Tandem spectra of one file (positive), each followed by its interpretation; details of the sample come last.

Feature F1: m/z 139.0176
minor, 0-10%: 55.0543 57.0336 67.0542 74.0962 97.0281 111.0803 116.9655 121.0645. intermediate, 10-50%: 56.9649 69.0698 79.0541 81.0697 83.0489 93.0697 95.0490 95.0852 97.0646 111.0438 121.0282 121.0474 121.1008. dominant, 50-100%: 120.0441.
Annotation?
Fragments with one fitting formula: 57.0336 C3H5O+, 55.0543 C4H7+. tR 3.0 min.

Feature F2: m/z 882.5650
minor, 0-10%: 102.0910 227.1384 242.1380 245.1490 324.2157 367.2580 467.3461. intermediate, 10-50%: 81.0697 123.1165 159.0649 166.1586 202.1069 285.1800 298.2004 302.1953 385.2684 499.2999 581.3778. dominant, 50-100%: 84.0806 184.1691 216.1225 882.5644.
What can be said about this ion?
Fragments with one fitting formula: 166.1586 C11H20N+, 159.0649 C7H11O4+, 123.1165 C9H15+, 102.0910 C5H12NO+, 84.0806 C5H10N+, 81.0697 C6H9+. tR 3.0 min.

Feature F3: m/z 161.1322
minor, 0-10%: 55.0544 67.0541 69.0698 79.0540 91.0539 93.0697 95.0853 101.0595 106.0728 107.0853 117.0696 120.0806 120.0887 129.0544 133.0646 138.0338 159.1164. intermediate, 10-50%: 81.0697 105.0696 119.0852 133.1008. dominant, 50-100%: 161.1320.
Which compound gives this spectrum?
Possibly a dimer of the ion at 81.0697. Losses from the precursor: C2H4 to 133.1008, C3H6 to 119.0852, C4H8 to 105.0696, C5H8 to 93.0697. Fragments with one fitting formula: 133.1008 C10H13+, 119.0852 C9H11+, 105.0696 C8H9+, 95.0853 C7H11+, 93.0697 C7H9+, 91.0539 C7H7+, 81.0697 C6H9+, 69.0698 C5H9+. Ranked ion formulas (unconfirmed): C12H17+ (score 0.50, explains 75%). tR 3.0 min.

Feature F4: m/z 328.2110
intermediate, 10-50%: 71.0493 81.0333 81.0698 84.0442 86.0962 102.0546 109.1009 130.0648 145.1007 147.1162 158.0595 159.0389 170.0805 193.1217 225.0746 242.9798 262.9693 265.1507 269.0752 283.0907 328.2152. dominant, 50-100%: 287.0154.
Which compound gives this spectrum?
Ion formula probably C17H30NO5+. This scan alone may not settle the call. tR 3.1 min.

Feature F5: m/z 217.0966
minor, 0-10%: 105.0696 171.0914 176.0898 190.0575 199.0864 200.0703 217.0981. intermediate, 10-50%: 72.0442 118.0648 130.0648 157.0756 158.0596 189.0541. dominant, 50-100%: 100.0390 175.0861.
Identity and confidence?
[M+H]+ of C12H12N2O2, probably N-Acetyl-beta-oxotryptamine, CC(=O)NCC(=O)c1c[nH]c2ccccc12. Confidence 0.70. tR 3.1 min.
Candidates for C12H12N2O2 [M+H]+, with the chance of each: N-Acetyl-beta-oxotryptamine, CC(=O)NCC(=O)c1c[nH]c2ccccc12 (0.70); N-[(1S)-1-(1H-indol-3-yl)-2-oxoethyl]acetamide, CC(=O)NC(C=O)c1c[nH]c2ccccc12 (0.04); none of these (0.26)
Annotated peaks: 72.0442 = C3H6NO+; 100.0390 = C4H6NO2+ from *C(=O)CNC(C)=O; 118.0648 = C8H8N+ from *c1c[nH]c2ccccc12; 130.0648 = C9H8N+ indolylmethyl (quinolinium); 157.0756 = C10H9N2+ (C2H4O2 lost); 158.0596 = C10H8NO+ from *CC(=O)c1c[nH]c2ccccc12; 171.0914 = C11H11N2+ (CH2O2 lost); 175.0861 = C10H11N2O+ (C2H2O lost); 199.0864 = C12H11N2O+ (H2O lost); 217.0981 = precursor

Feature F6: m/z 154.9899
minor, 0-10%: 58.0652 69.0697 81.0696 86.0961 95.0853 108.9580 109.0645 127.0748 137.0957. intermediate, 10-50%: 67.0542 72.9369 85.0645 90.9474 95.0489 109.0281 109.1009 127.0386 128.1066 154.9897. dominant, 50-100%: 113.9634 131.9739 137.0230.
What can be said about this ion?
Reads as iron adduct ion (FeC4H7N2O+). Confidence 0.93. tR 3.1 min.

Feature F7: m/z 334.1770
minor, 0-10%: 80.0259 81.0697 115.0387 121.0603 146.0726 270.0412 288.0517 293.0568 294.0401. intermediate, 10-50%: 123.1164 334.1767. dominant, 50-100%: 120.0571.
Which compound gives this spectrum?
C16H29ClNO4+; most likely C16H28ClNO4 as [M+H]+. No structure assigned. Confidence 0.76. tR 3.0 min.
Candidates for C16H28ClNO4 [M+H]+, with the chance of each: CC1(C)CC(OC(=O)CCCC(=O)O)CC(C)(C)N1CCCl (in silico) (0.14); none of these (0.86)
Annotated peaks: 81.0697 = C6H9+; 120.0571 = C5H11ClN+; 123.1164 = C9H15+; 334.1767 = precursor

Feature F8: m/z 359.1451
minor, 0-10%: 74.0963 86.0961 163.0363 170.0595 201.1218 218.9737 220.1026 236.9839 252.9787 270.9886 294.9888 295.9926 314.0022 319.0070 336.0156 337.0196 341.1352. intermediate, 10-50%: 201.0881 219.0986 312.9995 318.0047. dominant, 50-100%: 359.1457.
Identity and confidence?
C18H24NaO6+; most likely C18H24O6 as [M+Na]+. No structure assigned. tR 3.1 min.

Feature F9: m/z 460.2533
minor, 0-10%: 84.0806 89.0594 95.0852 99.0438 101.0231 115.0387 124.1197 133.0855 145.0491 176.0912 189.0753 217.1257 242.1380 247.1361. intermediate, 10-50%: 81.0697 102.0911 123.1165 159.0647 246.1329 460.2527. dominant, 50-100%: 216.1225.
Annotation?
Ion formula probably C22H38NO9+. Confidence 0.87. tR 3.0 min.
Annotated peaks: 81.0697 = C6H9+; 84.0806 = C5H10N+; 89.0594 = C4H9O2+; 99.0438 = C5H7O2+; 101.0231 = C4H5O3+; 102.0911 = C5H12NO+; 115.0387 = C5H7O3+; 123.1165 = C9H15+; 145.0491 = C6H9O4+; 159.0647 = C7H11O4+; 176.0912 = C7H14NO4+; 189.0753 = C8H13O5+; 216.1225 = C10H18NO4+; 242.1380 = C12H20NO4+; 246.1329 = C11H20NO5+; 460.2527 = precursor

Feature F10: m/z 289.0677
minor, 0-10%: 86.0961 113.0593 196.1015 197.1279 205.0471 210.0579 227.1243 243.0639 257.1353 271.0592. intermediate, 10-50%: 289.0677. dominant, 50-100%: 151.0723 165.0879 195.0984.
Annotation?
Ion formula probably C13H14NaO6+. This ion alone may not settle the call. tR 3.1 min.

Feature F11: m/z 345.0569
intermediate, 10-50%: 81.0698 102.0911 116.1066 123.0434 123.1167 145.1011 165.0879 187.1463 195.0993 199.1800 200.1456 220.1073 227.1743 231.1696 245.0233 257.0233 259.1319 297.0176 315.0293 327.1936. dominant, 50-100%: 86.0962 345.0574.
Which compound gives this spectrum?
Fragments with one fitting formula: 123.1167 C9H15+, 123.0434 C7H7O2+, 116.1066 C6H14NO+, 102.0911 C5H12NO+, 86.0962 C5H12N+, 81.0698 C6H9+. tR 3.0 min.

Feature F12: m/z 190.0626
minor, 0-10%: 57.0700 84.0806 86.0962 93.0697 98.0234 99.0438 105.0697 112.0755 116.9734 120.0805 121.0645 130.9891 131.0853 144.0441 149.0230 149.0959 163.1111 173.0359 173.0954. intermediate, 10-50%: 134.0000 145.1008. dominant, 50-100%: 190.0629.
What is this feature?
C8H13ClNO2+; most likely C8H12ClNO2 as [M+H]+. No structure assigned. This scan alone may not settle the call. Confidence 0.78. tR 3.0 min.
Annotated peaks: 57.0700 = C4H9+; 84.0806 = C5H10N+; 86.0962 = C5H12N+; 93.0697 = C7H9+ (CH4ClNO2 lost); 98.0234 = C4H4NO2+ (C4H9Cl lost); 99.0438 = C5H7O2+ (C3H6ClN lost); 105.0697 = C8H9+ (H4ClNO2 lost); 112.0755 = C6H10NO+ (C2H3ClO lost); 116.9734 = C4H2ClO2+ (C4H11N lost); 120.0805 = C8H10N+ (H3ClO2 lost); 121.0645 = C8H9O+ (H4ClNO lost); 130.9891 = C5H4ClO2+ (C3H9N lost); 134.0000 = C4H5ClNO2+ (C4H8 lost); 173.0359 = C8H10ClO2+ (NH3 lost); 190.0629 = precursor

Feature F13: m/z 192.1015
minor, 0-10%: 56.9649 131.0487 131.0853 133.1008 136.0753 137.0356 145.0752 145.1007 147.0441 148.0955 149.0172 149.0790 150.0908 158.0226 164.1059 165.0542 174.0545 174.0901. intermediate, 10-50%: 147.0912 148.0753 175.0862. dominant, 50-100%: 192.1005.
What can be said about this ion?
Ion formula probably C11H14NO2+. This scan alone may not settle the call. tR 3.1 min.

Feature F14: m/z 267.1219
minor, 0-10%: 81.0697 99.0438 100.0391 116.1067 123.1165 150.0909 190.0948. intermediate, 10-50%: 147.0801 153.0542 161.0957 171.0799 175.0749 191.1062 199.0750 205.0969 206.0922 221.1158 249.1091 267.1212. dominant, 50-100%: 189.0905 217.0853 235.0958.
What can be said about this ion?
C14H19O5+; most likely C14H18O5 as [M+H]+. No structure assigned. Confidence 0.82. tR 3.1 min.
Annotated peaks: 81.0697 = C6H9+; 99.0438 = C5H7O2+; 123.1165 = C9H15+; 147.0801 = C10H11O+; 153.0542 = C8H9O3+; 161.0957 = C11H13O+; 171.0799 = C12H11O+ (C2H8O4 lost); 175.0749 = C11H11O2+ (C3H8O3 lost); 189.0905 = C12H13O2+ (C2H6O3 lost); 191.1062 = C12H15O2+ (C2H4O3 lost); 199.0750 = C13H11O2+ (CH8O3 lost); 217.0853 = C13H13O3+ (CH6O2 lost); 221.1158 = C13H17O3+ (CH2O2 lost); 235.0958 = C13H15O4+ (CH4O lost); 267.1212 = precursor

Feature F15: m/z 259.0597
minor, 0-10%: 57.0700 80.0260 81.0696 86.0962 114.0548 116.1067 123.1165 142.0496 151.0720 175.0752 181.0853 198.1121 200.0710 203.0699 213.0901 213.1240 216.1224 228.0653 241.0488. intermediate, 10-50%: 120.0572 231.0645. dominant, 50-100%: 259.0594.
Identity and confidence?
Losses from the precursor: H2O to 241.0488, CO to 231.0645. Fragments with one fitting formula: 142.0496 C6H8NO3+, 114.0548 C5H8NO2+, 57.0700 C4H9+. tR 3.0 min.

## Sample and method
Organism: Alternaria
Acquired on: Q Exactive
Preparation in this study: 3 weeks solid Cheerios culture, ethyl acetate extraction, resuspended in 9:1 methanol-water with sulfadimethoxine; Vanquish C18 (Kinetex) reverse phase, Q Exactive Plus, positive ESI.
Material: fungal culture extract
Extract: ethyl acetate
Time: 3 weeks
Method: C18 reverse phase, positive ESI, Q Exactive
Study: Chemical and Genetic Fungal Diversity
Tags: LCMS, ALTERNARIA
Repository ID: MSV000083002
